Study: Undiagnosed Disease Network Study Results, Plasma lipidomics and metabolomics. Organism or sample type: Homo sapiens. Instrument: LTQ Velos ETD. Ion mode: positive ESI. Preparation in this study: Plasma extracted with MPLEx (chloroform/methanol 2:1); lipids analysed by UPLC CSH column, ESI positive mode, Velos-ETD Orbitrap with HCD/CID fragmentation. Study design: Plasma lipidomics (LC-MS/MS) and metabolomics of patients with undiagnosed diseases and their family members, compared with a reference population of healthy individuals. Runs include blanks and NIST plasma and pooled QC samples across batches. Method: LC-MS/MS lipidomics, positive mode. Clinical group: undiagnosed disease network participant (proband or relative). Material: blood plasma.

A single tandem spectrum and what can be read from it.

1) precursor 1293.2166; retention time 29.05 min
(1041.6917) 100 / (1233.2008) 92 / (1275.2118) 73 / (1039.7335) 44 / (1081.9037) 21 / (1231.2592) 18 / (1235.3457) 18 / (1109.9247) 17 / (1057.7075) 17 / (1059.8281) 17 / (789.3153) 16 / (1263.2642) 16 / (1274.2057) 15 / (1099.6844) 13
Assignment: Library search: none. Formula: undetermined. Precursor loses H2O to 1275.2118, C2H4O2 to 1233.2008.
